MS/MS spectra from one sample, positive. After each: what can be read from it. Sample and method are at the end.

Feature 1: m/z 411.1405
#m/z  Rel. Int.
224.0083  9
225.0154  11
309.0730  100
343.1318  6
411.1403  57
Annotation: [M+Na]+ of C21H24O7; a weak lead is Heraclenol 2'-(3-methylbutanoate), CC(C)CC(=O)OC(COc1c2occc2cc2ccc(=O)oc12)C(C)(C)O or something close to it. Class: Coumarins and derivatives. Retention 415 s.
Assigned peaks: 411.1403 precursor; 309.0730 C16H14NaO5+; 225.0154 C11H6NaO4+
Chance of each structure for C21H24O7 [M+Na]+: 0.11 Heraclenol 2'-(3-methylbutanoate), CC(C)CC(=O)OC(COc1c2occc2cc2ccc(=O)oc12)C(C)(C)O; 0.89 other

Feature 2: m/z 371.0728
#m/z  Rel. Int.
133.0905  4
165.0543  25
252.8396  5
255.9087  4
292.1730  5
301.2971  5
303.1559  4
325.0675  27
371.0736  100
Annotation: Tentative composition C17H16NaO8+. Retention 344 s.
Assigned peaks: 371.0736 precursor; 325.0675 C16H14NaO6+ (loss of CH2O2); 165.0543 C9H9O3+

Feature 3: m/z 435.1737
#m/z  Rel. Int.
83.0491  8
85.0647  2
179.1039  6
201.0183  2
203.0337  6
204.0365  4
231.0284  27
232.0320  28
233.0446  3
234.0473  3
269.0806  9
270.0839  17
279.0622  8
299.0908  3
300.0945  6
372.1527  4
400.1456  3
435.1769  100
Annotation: Unknown. Retention 392 s.

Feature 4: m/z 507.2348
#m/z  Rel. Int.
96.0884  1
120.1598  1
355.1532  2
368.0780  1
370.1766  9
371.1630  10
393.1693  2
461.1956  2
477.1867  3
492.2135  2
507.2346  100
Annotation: Tentative composition C28H36NaO7+. Retention 531 s.
Assigned peaks: 507.2346 precursor; 477.1867 C26H30NaO7+ (loss of C2H6); 393.1693 C24H25O5+; 371.1630 C25H23O3+; 370.1766 C22H26O5+•; 355.1532 C21H23O5+
Chance of each structure for C28H36O7 [M+Na]+: 0.21 Negsehisandrin G, CC=C(C)C(=O)Oc1c(OC)c(OC)cc2c1-c1c(cc(OC)c(OC)c1OC)CC(C)C(C)C2; 0.03 CC=C(C=O)COc1c(OC)c(OC)cc2c1-c1c(cc(OC)c(OC)c1OC)CC(C)C(C)C2 (in silico); 0.76 other

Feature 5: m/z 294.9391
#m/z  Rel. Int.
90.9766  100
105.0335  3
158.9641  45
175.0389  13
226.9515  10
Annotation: Likely inorganic or metal-containing ion. Retention 518 s.

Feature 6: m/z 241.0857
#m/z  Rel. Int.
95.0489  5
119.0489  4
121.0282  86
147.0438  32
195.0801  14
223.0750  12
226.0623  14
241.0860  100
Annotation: [M+H]+ of C15H12O3; a weak lead is 4'-Hydroxyflavanone, O=C1CC(c2ccc(O)cc2)Oc2ccccc21 or something close to it. Class: Linear 1,3-diarylpropanoids. Retention 331 s.
Assigned peaks: 241.0860 precursor; 226.0623 C14H10O3+•; 223.0750 C15H11O2+ (loss of H2O); 195.0801 C14H11O+ (loss of CH2O2); 147.0438 C9H7O2+ (loss of C6H6O); 121.0282 C7H5O2+; 119.0489 C8H7O+; 95.0489 C6H7O+
Chance of each structure for C15H12O3 [M+H]+: 0.11 4'-Hydroxyflavanone, O=C1CC(c2ccc(O)cc2)Oc2ccccc21; 0.07 2',4-Dihydroxychalcone, O=C(C=Cc1ccc(O)cc1)c1ccccc1O; 0.06 2-(3-hydroxyphenyl)-2,3-dihydro-4H-chromen-4-one, O=C1CC(c2cccc(O)c2)Oc2ccccc21; 0.04 2,2'-Dihydroxychalcone, O=C(C=Cc1ccccc1O)c1ccccc1O; 0.03 3,2'-Dihydroxychalcone, O=C(C=Cc1cccc(O)c1)c1ccccc1O; 0.69 other

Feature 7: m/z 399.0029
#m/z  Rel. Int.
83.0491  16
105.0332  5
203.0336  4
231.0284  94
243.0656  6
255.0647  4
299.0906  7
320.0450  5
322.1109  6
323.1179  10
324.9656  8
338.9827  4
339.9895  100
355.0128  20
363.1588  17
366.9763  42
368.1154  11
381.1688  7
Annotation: [M+H]+ of C17H12Cl2O7; best candidate, uncertain: Geodin, COC(=O)C1=CC(=O)C=C(OC)C12Oc1c(Cl)c(C)c(Cl)c(O)c1C2=O. Class: Benzofurans. Retention 391 s.
Assigned peaks: 366.9763 C16H9Cl2O6+ (loss of CH4O); 355.0128 C16H13Cl2O5+ (loss of CO2); 339.9895 C15H10Cl2O5+•; 338.9827 C15H9Cl2O5+ (loss of C2H4O2); 324.9656 C14H7Cl2O5+ (loss of C3H6O2); 255.0647 C15H11O4+; 243.0656 C14H11O4+; 231.0284 C12H7O5+; 203.0336 C11H7O4+; 105.0332 C7H5O+; 83.0491 C5H7O+
Chance of each structure for C17H12Cl2O7 [M+H]+: 0.63 Geodin, COC(=O)C1=CC(=O)C=C(OC)C12Oc1c(Cl)c(C)c(Cl)c(O)c1C2=O; 0.37 other

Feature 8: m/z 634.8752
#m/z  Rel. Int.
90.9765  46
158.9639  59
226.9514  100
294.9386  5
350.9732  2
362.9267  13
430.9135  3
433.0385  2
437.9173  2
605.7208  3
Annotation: Likely inorganic or metal-containing ion. Retention 492 s.

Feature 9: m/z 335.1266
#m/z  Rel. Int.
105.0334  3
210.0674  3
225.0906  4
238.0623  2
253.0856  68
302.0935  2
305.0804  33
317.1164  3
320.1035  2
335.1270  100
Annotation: [M+H]+ of C21H18O4; a weak lead is Isopongaflavone, COc1cc2c(c3oc(-c4ccccc4)cc(=O)c13)C=CC(C)(C)O2 or something close to it. Retention 443 s.
Assigned peaks: 335.1270 precursor; 317.1164 C21H17O3+ (loss of H2O); 305.0804 C19H13O4+ (loss of C2H6); 253.0856 C16H13O3+ (loss of C5H6O); 225.0906 C15H13O2+; 105.0334 C7H5O+
Chance of each structure for C21H18O4 [M+H]+: 0.10 Isopongaflavone, COc1cc2c(c3oc(-c4ccccc4)cc(=O)c13)C=CC(C)(C)O2; 0.04 pongaflavone, COc1c(-c2ccccc2)oc2c3c(ccc2c1=O)OC(C)(C)C=C3; 0.86 other

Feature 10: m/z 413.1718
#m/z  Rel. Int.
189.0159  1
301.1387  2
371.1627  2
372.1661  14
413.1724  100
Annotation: Composition C25H26NaO4+; not identified further. This ion alone may not settle the call. Retention 499 s.

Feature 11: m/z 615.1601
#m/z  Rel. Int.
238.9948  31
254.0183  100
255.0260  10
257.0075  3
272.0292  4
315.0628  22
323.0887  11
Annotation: Candidate ion formulas, none certain: C35H28NaO9+, score 0.23. Retention 430 s.

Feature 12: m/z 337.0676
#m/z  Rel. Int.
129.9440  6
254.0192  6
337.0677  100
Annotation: Ion C17H14NaO6+, likely [M+Na]+ of C17H14O6; structure open. This scan alone may not settle the call. Retention 353 s.
Assigned peaks: 337.0677 precursor; 254.0192 C12H7NaO5+•
Chance of each structure for C17H14O6 [M+Na]+: 0.26 Velutin, COc1cc(O)c2c(=O)cc(-c3ccc(O)c(OC)c3)oc2c1; 0.04 4'-methylchrysoeriol, COc1ccc(-c2cc(=O)c3c(O)cc(O)cc3o2)cc1OC; 0.70 other

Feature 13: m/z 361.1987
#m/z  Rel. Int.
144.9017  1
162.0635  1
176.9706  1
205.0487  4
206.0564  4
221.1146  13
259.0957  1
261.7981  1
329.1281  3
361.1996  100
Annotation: Tentative composition C19H30NaO5+. Retention 384 s.

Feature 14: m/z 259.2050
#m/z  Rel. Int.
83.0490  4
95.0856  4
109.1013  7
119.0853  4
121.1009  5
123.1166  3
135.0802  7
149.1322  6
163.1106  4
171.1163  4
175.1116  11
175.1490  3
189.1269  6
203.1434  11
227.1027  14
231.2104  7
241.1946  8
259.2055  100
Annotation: Composition C18H27O+; not identified further. Retention 413 s.
Assigned peaks: 259.2055 precursor; 241.1946 C18H25+ (loss of H2O); 231.2104 C17H27+ (loss of CO); 203.1434 C14H19O+ (loss of C4H8); 189.1269 C13H17O+ (loss of C5H10); 175.1116 C12H15O+ (loss of C6H12); 171.1163 C13H15+ (loss of C5H12O); 163.1106 C11H15O+ (loss of C7H12); 149.1322 C11H17+; 135.0802 C9H11O+; 123.1166 C9H15+; 121.1009 C9H13+; 119.0853 C9H11+; 109.1013 C8H13+; 95.0856 C7H11+; 83.0490 C5H7O+
Chance of each structure for C18H26O [M+H]+: 0.25 CC(C=CC=C(C)C1=C(C)CCCC1(C)C)=CC=O; 0.11 CC(=CC=O)C1=CC2=C(CCCC1)CCCC2(C)C; 0.04 CC(C)=CC=CC(=O)C=CC1=C(C)CCCC1(C)C; 0.60 other

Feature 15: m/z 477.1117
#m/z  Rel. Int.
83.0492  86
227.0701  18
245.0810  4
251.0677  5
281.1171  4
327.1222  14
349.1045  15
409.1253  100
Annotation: Candidate ion formulas, none certain: C20H26N2NaO6S2+, score 0.22. Retention 448 s.

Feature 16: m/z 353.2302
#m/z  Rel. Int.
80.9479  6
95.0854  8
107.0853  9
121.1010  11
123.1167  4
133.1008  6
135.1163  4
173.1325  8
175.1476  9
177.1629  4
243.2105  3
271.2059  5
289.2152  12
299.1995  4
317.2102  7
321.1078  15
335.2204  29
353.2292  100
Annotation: Losses from the precursor: H2O to 335.2204, 3 H2O to 299.1995, CH2O2 + H2O to 289.2152. Retention 364 s.

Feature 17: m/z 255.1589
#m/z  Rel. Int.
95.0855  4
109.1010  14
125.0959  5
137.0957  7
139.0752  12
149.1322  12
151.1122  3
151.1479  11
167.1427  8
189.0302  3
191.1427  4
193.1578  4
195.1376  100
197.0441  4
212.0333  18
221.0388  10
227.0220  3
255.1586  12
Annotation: Ion C14H23O4+, likely [M+H]+ of C14H22O4; structure open. Retention 340 s.
Assigned peaks: 255.1586 precursor; 195.1376 C12H19O2+ (loss of C2H4O2); 167.1427 C11H19O+ (loss of C3H4O3); 151.1479 C11H19+; 149.1322 C11H17+; 139.0752 C8H11O2+; 137.0957 C9H13O+; 125.0959 C8H13O+; 109.1010 C8H13+; 95.0855 C7H11+

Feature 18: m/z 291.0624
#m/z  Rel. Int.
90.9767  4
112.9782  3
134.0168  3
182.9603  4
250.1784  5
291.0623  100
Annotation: Likely inorganic or metal-containing ion. Retention 341 s.

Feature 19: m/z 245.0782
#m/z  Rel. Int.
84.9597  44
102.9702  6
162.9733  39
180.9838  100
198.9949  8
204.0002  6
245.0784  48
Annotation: Tentative composition C12H14NaO4+. This ion alone may not settle the call. Much of the strong signal is not assigned to this ion. Retention 353 s.

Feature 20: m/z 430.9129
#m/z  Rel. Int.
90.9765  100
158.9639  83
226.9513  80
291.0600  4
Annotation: Reads as salt cluster ion (C6H6O12Na7+). Retention 404 s.

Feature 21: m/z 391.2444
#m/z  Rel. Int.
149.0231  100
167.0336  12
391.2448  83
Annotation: Tentative composition C21H36NaO5+. Retention 410 s.
Assigned peaks: 391.2448 precursor; 167.0336 C8H7O4+; 149.0231 C8H5O3+
Chance of each structure for C21H36O5 [M+Na]+: 0.13 CCCCCCCc1ccc(OCCOCCOCCOCCO)cc1 (in silico); 0.87 other

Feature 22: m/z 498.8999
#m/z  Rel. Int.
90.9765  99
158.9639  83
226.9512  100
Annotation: Reads as salt cluster ion (C7H3O10F6Na6+). Retention 420 s.

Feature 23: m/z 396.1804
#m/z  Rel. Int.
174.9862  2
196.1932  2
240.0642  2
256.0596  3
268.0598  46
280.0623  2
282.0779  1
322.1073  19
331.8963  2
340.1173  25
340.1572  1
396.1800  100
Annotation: Ion C23H26NO5+, likely [M+H]+ of C23H25NO5; structure open. Retention 421 s.
Assigned peaks: 396.1800 precursor; 340.1173 C19H18NO5+ (loss of C4H8); 322.1073 C19H16NO4+ (loss of C4H10O); 268.0598 C15H10NO4+; 256.0596 C14H10NO4+

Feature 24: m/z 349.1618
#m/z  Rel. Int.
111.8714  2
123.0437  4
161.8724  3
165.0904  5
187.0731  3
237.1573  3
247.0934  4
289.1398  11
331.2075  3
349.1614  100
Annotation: Ion C17H26NaO6+, likely [M+Na]+ of C17H26O6; structure open. Retention 403 s.
Assigned peaks: 349.1614 precursor; 289.1398 C15H22NaO4+ (loss of C2H4O2); 247.0934 C12H16NaO4+; 187.0731 C10H12NaO2+; 165.0904 C10H13O2+; 123.0437 C7H7O2+
Chance of each structure for C17H26O6 [M+Na]+: 0.24 CC(=O)OC1C=C(CO)C(=O)C(OC(=O)CC(C)C)C1C(C)C; 0.04 CCC(C)C(=O)OC1C=C(CO)C(=O)C(OC(C)=O)C1C(C)C; 0.72 other

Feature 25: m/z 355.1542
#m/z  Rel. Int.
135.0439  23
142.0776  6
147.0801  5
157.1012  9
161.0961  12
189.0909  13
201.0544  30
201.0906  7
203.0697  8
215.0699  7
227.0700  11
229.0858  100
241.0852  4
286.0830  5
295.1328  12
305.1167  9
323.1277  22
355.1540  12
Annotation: Ion C21H23O5+, likely [M+H]+ of C21H22O5; structure open. Class: Coumarins and derivatives. Retention 509 s.
Assigned peaks: 355.1540 precursor; 323.1277 C20H19O4+ (loss of CH4O); 305.1167 C20H17O3+ (loss of CH6O2); 295.1328 C19H19O3+ (loss of C2H4O2); 229.0858 C14H13O3+; 227.0700 C14H11O3+; 215.0699 C13H11O3+; 203.0697 C12H11O3+; 201.0906 C13H13O2+; 201.0544 C12H9O3+; 189.0909 C12H13O2+; 161.0961 C11H13O+; 157.1012 C12H13+; 147.0801 C10H11O+; 135.0439 C8H7O2+

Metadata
MS platform: Q Exactive
Material: NIH natural product standard mixture
Treatment: post-column sodium acetate
Dataset: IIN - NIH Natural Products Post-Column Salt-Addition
Tags: NIH Natural Product Library, MS/MS, Salt Adducts, Ion Identity Networking
Accession: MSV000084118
